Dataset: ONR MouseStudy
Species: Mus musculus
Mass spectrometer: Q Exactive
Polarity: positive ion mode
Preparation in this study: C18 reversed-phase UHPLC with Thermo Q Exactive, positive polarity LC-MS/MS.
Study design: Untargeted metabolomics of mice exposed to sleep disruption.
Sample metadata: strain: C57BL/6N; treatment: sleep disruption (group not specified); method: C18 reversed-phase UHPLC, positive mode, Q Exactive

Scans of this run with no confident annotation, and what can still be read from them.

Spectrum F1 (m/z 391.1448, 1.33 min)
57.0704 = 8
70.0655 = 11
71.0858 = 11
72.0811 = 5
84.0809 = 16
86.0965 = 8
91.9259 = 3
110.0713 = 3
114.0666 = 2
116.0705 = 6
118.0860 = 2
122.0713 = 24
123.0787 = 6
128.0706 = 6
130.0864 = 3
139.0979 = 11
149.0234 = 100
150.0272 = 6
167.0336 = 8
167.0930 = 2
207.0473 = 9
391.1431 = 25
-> By mass alone: 116.0705 C5H10NO2+, 86.0965 C5H12N+, 84.0809 C5H10N+, 72.0811 C4H10N+, 71.0858 C5H11+, 70.0655 C4H8N+, 57.0704 C4H9+. Possible markers: 84.0809 (lysine or pipecolate immonium). Formula: undetermined. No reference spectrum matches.

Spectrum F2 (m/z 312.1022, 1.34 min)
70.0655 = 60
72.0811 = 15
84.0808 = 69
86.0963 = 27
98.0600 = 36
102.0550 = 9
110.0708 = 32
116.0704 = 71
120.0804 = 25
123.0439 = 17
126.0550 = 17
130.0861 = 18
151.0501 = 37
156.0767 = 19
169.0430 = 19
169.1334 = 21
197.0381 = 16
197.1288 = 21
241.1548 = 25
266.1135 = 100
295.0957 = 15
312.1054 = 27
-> Best ion formula, uncertain: C13H18N3O4S+. Estimated probability 0.66.
Annotated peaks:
- 70.0655: C4H8N+
- 72.0811: C4H10N+
- 84.0808: C5H10N+
- 86.0963: C5H12N+
- 98.0600: C5H8NO+
- 102.0550: C4H8NO2+
- 110.0708: C5H8N3+
- 116.0704: C5H10NO2+
- 120.0804: C8H10N+
- 123.0439: C7H7O2+
- 126.0550: C6H8NO2+
- 130.0861: C6H12NO2+
- 151.0501: C7H7N2O2+
- 156.0767: C6H10N3O2+
- 169.0430: C7H9N2OS+
- 197.0381: C8H9N2O2S+
- 197.1288: C10H17N2O2+
- 266.1135: C12H16N3O4+

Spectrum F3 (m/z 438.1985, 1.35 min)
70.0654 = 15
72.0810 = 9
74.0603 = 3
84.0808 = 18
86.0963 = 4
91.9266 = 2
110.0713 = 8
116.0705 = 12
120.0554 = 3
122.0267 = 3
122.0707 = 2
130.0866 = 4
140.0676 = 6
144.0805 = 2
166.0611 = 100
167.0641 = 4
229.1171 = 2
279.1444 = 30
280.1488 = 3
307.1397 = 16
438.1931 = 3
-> Best ion formula, uncertain: C18H32NO11+. A better scan would help confirm this.

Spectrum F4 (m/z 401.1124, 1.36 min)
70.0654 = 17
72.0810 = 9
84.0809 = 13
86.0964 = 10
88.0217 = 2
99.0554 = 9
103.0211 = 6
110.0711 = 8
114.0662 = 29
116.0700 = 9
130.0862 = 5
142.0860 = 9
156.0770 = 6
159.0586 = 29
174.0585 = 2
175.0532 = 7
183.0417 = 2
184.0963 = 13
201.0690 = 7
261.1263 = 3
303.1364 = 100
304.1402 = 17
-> [M+H]+ of C13H25N2O8PS; best candidate, uncertain: S-acetylphosphopantotheine, CC(=O)SCCNC(=O)CCNC(=O)C(O)C(C)(C)COP(=O)(O)O. Likely class: Carboxylic acids and derivatives. Estimated probability 0.64.
Annotated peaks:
- 70.0654: C4H8N+
- 72.0810: C4H10N+
- 84.0809: C5H10N+
- 86.0964: C5H12N+
- 99.0554: C4H7N2O+
- 103.0211: C4H7OS+
- 130.0862: C6H12NO2+
- 142.0860: C7H12NO2+
- 159.0586: C6H11N2OS+
- 175.0532: C6H11N2O2S+
- 184.0963: C9H14NO3+
- 201.0690: C8H13N2O2S+
- 303.1364: C13H23N2O4S+
Chance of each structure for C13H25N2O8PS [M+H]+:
- S-acetylphosphopantotheine, CC(=O)SCCNC(=O)CCNC(=O)C(O)C(C)(C)COP(=O)(O)O, p=0.64
- not listed, p=0.36

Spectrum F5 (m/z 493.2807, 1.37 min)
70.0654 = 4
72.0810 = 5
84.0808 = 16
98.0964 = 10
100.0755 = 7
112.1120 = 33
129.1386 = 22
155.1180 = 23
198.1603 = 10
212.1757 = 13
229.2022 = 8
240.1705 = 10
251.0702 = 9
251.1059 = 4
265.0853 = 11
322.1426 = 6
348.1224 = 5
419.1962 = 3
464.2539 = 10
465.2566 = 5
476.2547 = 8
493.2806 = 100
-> [M+H]+ of C28H36N4O4; a weak lead is O=C1C2c3cc(ccc3OC2c2ccc(O)cc2)C2CC(O)=NCCCN1CCCCNCCCN2 or something close to it. Likely class: 2-arylbenzofuran flavonoids. Estimated probability 0.52.
Annotated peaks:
- 70.0654: C4H8N+
- 72.0810: C4H10N+
- 84.0808: C5H10N+
- 98.0964: C6H12N+
- 100.0755: C5H10NO+
- 112.1120: C7H14N+
- 129.1386: C7H17N2+
- 155.1180: C8H15N2O+
- 198.1603: C10H20N3O+
- 212.1757: C11H22N3O+
- 229.2022: C11H25N4O+
- 240.1705: C12H22N3O2+
- 251.0702: C16H11O3+
- 251.1059: C17H15O2+
- 265.0853: C17H13O3+
- 322.1426: C20H20NO3+
- 348.1224: C21H18NO4+
- 419.1962: C25H27N2O4+
- 464.2539: C27H34N3O4+
- 476.2547: C28H34N3O4+
- 493.2806: C28H37N4O4+ (precursor)
Chance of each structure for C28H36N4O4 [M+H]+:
- O=C1C2c3cc(ccc3OC2c2ccc(O)cc2)C2CC(O)=NCCCN1CCCCNCCCN2, p=0.36
- O=C1CC2NCCCNCCCCN(CCCN1)C(=O)C1c3c(cccc32)OC1c1ccc(O)cc1, p=0.12
- O=C1CC2NCCCNCCCCN(CCCN1)C(=O)C=Cc1ccc(O)c(c1)Oc1ccc2cc1, p=0.09
- O=C1CC2NCCCCNCCCN(CCCN1)C(=O)C1c3cc2ccc3OC1c1ccc(O)cc1, p=0.06
- not listed, p=0.37

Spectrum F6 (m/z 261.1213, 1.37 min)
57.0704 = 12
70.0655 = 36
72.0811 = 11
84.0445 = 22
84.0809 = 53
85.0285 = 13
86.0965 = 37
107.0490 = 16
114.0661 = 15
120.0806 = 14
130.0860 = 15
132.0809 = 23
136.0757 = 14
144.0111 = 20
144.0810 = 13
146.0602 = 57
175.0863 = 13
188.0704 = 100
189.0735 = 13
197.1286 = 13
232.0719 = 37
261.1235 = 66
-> C14H17N2O3+; most likely C14H16N2O3 as [M+H]+. No structure assigned. Estimated probability 0.90.
Annotated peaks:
- 57.0704: C4H9+
- 70.0655: C4H8N+
- 72.0811: C4H10N+
- 84.0445: C4H6NO+
- 84.0809: C5H10N+
- 85.0285: C4H5O2+
- 86.0965: C5H12N+
- 107.0490: C7H7O+
- 120.0806: C8H10N+
- 130.0860: C6H12NO2+
- 132.0809: C9H10N+
- 136.0757: C8H10NO+
- 144.0810: C10H10N+
- 146.0602: C9H8NO+
- 175.0863: C10H11N2O+
- 188.0704: C11H10NO2+
- 261.1235: C14H17N2O3+ (precursor)
Chance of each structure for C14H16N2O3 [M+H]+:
- 3-(1H-indol-3-yl)-2-(propanoylamino)propanoic acid, CCC(=O)NC(Cc1c[nH]c2ccccc12)C(=O)O (in silico), p=0.06
- cyclo(tyrosyl-prolyl), O=C1NC(Cc2ccc(O)cc2)C(=O)N2CCCC12, p=0.05
- not listed, p=0.89

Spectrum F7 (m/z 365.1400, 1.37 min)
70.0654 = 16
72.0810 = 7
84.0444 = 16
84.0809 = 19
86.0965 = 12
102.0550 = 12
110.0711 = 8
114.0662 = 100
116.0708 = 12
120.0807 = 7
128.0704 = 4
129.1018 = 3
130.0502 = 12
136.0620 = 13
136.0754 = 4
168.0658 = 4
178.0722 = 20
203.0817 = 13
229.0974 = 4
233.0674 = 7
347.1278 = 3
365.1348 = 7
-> By mass alone: 130.0502 C5H8NO3+, 120.0807 C8H10N+, 116.0708 C5H10NO2+, 102.0550 C4H8NO2+, 86.0965 C5H12N+, 84.0809 C5H10N+, 84.0444 C4H6NO+, 72.0810 C4H10N+, 70.0654 C4H8N+. Possible markers: 84.0809 (lysine or pipecolate immonium), 84.0444 (glutamate or glutamine fragment), 70.0654 (proline immonium). Formula: undetermined. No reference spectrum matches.

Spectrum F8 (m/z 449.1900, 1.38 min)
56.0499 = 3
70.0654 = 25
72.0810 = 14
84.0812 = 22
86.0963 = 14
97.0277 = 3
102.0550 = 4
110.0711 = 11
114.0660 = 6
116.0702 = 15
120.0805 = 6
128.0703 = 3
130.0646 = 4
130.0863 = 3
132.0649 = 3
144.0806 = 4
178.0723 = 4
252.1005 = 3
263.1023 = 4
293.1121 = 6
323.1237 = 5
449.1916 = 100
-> By mass alone: 144.0806 C10H10N+, 132.0649 C5H10NO3+, 130.0646 C9H8N+, 120.0805 C8H10N+, 116.0702 C5H10NO2+, 102.0550 C4H8NO2+, 86.0963 C5H12N+, 84.0812 C5H10N+, 72.0810 C4H10N+, 70.0654 C4H8N+, 56.0499 C3H6N+. Possible markers: 120.0805 (phenylalanine immonium), 86.0963 (leucine or isoleucine immonium), 84.0812 (lysine or pipecolate immonium). Formula: undetermined. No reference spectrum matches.

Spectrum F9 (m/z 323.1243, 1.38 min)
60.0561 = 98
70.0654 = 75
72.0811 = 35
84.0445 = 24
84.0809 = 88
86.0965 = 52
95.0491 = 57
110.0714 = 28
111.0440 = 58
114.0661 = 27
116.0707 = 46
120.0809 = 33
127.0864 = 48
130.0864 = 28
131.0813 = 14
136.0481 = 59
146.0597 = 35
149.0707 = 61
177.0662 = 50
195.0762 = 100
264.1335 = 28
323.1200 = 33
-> Mass differences fit C6H10O4 to 177.0662. By mass alone: 131.0813 C5H11N2O2+, 120.0809 C8H10N+, 116.0707 C5H10NO2+, 86.0965 C5H12N+, 84.0809 C5H10N+, 84.0445 C4H6NO+, 72.0811 C4H10N+, 70.0654 C4H8N+. Possible markers: 120.0809 (phenylalanine immonium), 86.0965 (leucine or isoleucine immonium), 84.0809 (lysine or pipecolate immonium). Candidate ion formulas, none certain: C16H15N6O2+ (score 0.12, explains 96%). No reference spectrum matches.

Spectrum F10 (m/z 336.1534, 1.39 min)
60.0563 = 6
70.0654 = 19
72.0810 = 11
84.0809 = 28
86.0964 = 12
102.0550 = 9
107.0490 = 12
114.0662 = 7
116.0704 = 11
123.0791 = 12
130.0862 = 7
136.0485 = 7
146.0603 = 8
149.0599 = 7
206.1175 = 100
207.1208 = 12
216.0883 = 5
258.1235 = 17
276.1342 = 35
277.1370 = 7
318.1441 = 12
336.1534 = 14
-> C16H22N3O5+; most likely C16H21N3O5 as [M+H]+. No structure assigned. A better scan would help confirm this. Estimated probability 0.82.
Annotated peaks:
- 70.0654: C4H8N+
- 72.0810: C4H10N+
- 84.0809: C5H10N+
- 86.0964: C5H12N+
- 102.0550: C4H8NO2+
- 107.0490: C7H7O+
- 114.0662: C4H8N3O+
- 116.0704: C5H10NO2+
- 123.0791: C6H9N3+•
- 130.0862: C6H12NO2+
- 146.0603: C9H8NO+
- 149.0599: C9H9O2+
- 206.1175: C12H16NO2+
- 258.1235: C14H16N3O2+
- 276.1342: C14H18N3O3+
- 318.1441: C16H20N3O4+
- 336.1534: C16H22N3O5+ (precursor)

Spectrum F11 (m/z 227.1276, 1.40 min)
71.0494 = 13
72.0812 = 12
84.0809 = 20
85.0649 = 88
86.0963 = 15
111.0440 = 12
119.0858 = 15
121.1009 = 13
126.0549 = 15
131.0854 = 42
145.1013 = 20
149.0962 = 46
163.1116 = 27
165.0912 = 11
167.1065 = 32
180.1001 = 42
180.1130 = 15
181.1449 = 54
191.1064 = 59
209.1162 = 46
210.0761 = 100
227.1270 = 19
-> Mass differences fit H2O to 209.1162, 2 H2O to 191.1064, C2H4O2 to 167.1065, CH2O2 + H2O to 163.1116. By mass alone: 119.0858 C9H11+, 86.0963 C5H12N+, 84.0809 C5H10N+, 72.0812 C4H10N+. Possible markers: 84.0809 (lysine or pipecolate immonium). Formula: undetermined. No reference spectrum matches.

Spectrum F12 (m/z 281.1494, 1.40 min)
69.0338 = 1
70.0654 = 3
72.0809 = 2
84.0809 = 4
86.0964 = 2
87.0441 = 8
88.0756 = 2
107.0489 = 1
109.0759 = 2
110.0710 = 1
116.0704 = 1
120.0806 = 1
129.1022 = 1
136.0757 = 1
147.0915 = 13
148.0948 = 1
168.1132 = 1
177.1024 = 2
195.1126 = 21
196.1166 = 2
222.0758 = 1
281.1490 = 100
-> Best ion formula, uncertain: C14H21N2O4+. Estimated probability 0.82.
Annotated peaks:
- 69.0338: C4H5O+
- 70.0654: C4H8N+
- 72.0809: C4H10N+
- 84.0809: C5H10N+
- 86.0964: C5H12N+
- 87.0441: C4H7O2+
- 88.0756: C4H10NO+
- 107.0489: C7H7O+
- 109.0759: C6H9N2+
- 116.0704: C5H10NO2+
- 120.0806: C8H10N+
- 136.0757: C8H10NO+
- 147.0915: C9H11N2+
- 177.1024: C10H13N2O+
- 195.1126: C10H15N2O2+
- 281.1490: C14H21N2O4+ (precursor)

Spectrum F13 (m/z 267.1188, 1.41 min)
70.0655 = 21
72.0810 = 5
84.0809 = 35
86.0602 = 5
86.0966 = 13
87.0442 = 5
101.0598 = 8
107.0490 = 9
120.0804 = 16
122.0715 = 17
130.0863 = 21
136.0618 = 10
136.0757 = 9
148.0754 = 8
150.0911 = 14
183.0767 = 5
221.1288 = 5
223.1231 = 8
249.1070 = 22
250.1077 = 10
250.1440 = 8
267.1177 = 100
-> By mass alone: 87.0442 C4H7O2+, 86.0602 C4H8NO+, 72.0810 C4H10N+, 70.0655 C4H8N+. Possible markers: 70.0655 (proline immonium). Candidate ion formulas, none certain: C9H19N2O7+ (score 0.44, explains 73%). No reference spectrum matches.

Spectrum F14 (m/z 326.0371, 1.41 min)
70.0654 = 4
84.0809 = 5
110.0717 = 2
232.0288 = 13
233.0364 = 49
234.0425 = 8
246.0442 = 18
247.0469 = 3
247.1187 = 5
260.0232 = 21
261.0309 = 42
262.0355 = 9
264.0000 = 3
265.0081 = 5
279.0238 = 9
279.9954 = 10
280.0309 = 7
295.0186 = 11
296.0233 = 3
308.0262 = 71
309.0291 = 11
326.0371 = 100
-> [M+H]+ of C11H11N5O3S2, probably Urothion, CSc1c(C(O)CO)sc2nc3nc(N)[nH]c(=O)c3nc12. Likely class: Pteridines and derivatives. Estimated probability 0.77.
Annotated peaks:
- 70.0654: C4H8N+
- 232.0288: C9H6N5OS+
- 246.0442: C10H8N5OS+
- 260.0232: C10H6N5O2S+
- 261.0309: C10H7N5O2S+•
- 279.0238: C10H9N5OS2+•
- 279.9954: C9H6N5O2S2+
- 280.0309: C10H10N5OS2+
- 295.0186: C10H9N5O2S2+•
- 308.0262: C11H10N5O2S2+
- 326.0371: C11H12N5O3S2+ (precursor)
Chance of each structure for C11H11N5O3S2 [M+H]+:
- Urothion, CSc1c(C(O)CO)sc2nc3nc(N)[nH]c(=O)c3nc12, p=0.77
- not listed, p=0.23

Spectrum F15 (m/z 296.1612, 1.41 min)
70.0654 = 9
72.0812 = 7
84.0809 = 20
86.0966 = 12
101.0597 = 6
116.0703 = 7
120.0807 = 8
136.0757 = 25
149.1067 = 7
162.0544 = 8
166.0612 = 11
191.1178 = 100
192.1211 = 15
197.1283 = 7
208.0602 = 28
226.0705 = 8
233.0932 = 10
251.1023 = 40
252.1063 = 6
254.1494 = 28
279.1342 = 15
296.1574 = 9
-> C14H22N3O4+; most likely C14H18N2O4 as [M+NH4]+. No structure assigned. Estimated probability 0.78.
Annotated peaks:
- 70.0654: C4H8N+
- 72.0812: C4H10N+
- 84.0809: C5H10N+
- 86.0966: C5H12N+
- 101.0597: C5H9O2+
- 116.0703: C5H10NO2+
- 120.0807: C8H10N+
- 136.0757: C8H10NO+
- 149.1067: C9H13N2+
- 162.0544: C9H8NO2+
- 166.0612: C7H8N3O2+
- 191.1178: C11H15N2O+
- 197.1283: C10H17N2O2+
- 208.0602: C10H10NO4+
- 233.0932: C12H13N2O3+
- 251.1023: C12H15N2O4+
- 254.1494: C12H20N3O3+
- 279.1342: C14H19N2O4+
- 296.1574: C14H22N3O4+ (precursor)
